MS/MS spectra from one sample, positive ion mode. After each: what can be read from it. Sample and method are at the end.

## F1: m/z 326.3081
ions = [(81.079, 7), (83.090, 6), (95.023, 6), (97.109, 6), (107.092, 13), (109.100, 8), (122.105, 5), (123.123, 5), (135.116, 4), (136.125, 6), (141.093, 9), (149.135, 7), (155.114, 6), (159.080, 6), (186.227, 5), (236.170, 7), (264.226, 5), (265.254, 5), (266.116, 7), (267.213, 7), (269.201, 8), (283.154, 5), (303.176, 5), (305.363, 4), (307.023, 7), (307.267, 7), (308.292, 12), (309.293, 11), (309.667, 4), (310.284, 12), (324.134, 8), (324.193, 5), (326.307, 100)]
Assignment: Best ion formula, uncertain: C20H40NO2+. This scan alone may not settle the call. Eluted at 6.8 min.

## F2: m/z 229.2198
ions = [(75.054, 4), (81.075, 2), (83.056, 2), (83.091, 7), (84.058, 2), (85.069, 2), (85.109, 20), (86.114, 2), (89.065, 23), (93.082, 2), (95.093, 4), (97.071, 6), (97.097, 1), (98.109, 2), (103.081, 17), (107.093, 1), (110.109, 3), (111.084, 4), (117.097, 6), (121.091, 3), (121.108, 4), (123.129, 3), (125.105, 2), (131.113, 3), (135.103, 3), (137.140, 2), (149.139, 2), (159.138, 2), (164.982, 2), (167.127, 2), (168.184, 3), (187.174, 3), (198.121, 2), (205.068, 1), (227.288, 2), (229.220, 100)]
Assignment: Precursor loses C3H6 to 187.174. Eluted at 6.8 min.

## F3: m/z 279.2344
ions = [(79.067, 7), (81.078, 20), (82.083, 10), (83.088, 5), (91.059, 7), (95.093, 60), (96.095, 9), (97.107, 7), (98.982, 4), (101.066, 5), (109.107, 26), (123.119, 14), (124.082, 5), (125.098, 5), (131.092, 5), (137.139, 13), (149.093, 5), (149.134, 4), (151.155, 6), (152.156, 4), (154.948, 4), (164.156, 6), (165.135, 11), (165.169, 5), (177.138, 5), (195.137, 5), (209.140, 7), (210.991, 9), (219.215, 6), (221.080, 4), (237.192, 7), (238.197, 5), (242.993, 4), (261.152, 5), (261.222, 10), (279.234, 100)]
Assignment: Best ion formula, uncertain: C18H31O2+. This scan alone may not settle the call. Much of the strong signal is not assigned to this ion. Eluted at 6.8 min.

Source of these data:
Source: Homo sapiens
Mass spectrometer: impact
Preparation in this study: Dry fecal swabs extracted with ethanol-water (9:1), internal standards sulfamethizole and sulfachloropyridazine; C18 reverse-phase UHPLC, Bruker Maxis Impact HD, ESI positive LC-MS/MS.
Clinical group: healthy
Time: day 0
Extract: ethanol-water (9:1)
Method: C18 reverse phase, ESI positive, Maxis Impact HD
Material: feces
Data set: Malawi Legume Study
Keywords: Stool, metabolomics
